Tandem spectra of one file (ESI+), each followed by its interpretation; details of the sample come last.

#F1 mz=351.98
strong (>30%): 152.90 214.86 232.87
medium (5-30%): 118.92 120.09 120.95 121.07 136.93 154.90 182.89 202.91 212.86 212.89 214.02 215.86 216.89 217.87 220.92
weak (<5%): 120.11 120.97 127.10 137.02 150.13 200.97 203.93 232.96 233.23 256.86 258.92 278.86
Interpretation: Reads as inorganic or metal-containing ion. Estimated probability 0.80. Retention time: 202 s.

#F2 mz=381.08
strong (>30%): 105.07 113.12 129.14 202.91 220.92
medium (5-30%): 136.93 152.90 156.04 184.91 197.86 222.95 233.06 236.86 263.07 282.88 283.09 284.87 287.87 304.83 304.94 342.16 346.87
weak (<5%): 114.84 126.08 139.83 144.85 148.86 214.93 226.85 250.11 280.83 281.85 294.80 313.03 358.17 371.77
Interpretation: Reads as inorganic or metal-containing ion. Estimated probability 0.65. Retention time: 205 s.

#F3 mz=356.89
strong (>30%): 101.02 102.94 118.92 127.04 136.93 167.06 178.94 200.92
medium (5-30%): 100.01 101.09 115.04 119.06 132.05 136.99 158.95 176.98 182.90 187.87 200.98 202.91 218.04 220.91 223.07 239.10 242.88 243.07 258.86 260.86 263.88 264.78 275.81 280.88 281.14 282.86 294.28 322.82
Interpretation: Reads as inorganic or metal-containing ion. Estimated probability 0.65. Retention time: 205 s.

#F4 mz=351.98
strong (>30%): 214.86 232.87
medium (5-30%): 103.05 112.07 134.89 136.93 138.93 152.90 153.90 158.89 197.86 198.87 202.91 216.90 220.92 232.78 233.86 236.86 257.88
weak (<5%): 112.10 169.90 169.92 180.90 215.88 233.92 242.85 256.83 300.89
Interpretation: Reads as inorganic or metal-containing ion. Estimated probability 0.80. Retention time: 206 s.

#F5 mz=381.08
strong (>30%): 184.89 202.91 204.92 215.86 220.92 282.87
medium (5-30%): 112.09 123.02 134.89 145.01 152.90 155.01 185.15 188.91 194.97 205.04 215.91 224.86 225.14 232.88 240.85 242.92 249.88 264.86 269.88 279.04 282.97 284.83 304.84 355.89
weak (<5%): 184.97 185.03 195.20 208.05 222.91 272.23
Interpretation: Reads as inorganic or metal-containing ion. Estimated probability 0.65. Retention time: 208 s.

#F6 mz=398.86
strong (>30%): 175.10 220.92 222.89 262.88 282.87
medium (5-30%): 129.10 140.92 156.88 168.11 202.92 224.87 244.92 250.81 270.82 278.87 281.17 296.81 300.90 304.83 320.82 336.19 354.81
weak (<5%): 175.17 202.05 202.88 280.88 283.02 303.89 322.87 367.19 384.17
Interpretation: Reads as inorganic or metal-containing ion. Estimated probability 0.65. Retention time: 209 s.

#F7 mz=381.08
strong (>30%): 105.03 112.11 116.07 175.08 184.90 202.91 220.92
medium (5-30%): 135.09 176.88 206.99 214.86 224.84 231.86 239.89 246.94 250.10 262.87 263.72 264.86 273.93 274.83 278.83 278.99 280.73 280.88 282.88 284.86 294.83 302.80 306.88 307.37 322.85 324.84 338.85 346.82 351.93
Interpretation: Reads as inorganic or metal-containing ion. Estimated probability 0.65. Retention time: 211 s.

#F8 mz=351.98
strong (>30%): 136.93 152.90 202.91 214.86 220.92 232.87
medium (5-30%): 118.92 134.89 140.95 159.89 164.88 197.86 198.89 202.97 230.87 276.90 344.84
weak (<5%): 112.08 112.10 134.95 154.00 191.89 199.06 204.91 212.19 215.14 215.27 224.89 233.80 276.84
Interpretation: Reads as inorganic or metal-containing ion. Estimated probability 0.80. Retention time: 211 s.

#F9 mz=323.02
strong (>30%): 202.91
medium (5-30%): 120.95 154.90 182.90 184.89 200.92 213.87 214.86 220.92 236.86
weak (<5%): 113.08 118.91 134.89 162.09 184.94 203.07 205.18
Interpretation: Reads as inorganic or metal-containing ion. Estimated probability 0.65. Retention time: 212 s.

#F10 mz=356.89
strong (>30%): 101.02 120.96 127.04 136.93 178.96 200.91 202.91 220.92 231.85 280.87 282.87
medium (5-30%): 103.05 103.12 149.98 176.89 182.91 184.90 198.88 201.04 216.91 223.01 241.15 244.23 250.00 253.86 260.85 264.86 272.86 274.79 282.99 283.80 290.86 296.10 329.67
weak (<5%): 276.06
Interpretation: Reads as inorganic or metal-containing ion. Estimated probability 0.65. Retention time: 214 s.

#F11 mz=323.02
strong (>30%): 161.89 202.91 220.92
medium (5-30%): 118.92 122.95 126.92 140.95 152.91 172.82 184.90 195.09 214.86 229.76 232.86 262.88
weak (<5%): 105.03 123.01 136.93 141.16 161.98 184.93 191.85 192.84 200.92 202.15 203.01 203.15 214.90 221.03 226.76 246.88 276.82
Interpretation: Reads as inorganic or metal-containing ion. Estimated probability 0.65. Retention time: 215 s.

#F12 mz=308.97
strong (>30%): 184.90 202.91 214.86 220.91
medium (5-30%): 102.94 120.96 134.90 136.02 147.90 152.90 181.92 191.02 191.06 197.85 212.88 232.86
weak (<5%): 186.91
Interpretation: Reads as inorganic or metal-containing ion. Estimated probability 0.65. Retention time: 217 s.

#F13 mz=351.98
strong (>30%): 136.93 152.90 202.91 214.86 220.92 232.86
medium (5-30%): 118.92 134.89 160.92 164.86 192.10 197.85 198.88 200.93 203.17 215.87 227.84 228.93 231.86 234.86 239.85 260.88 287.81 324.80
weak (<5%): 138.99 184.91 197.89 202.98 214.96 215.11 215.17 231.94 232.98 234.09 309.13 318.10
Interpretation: Reads as inorganic or metal-containing ion. Estimated probability 0.65. Retention time: 221 s.

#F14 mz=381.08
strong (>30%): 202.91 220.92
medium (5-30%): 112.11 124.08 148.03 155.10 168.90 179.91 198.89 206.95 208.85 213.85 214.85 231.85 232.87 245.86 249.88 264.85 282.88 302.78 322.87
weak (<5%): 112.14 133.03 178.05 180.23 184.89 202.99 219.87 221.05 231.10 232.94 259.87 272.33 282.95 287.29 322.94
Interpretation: Reads as inorganic or metal-containing ion. Estimated probability 0.65. Retention time: 223 s.

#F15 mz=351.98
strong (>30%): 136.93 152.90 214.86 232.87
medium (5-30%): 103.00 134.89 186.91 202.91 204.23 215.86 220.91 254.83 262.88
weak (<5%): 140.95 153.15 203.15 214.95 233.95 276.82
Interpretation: Reads as inorganic or metal-containing ion. Estimated probability 0.80. Retention time: 224 s.

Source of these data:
Organism or sample type: Homo sapiens
Mass spectrometer: 6530 QTOF
Time: 3 h
Study: sildenafil human invitro metabolites as time
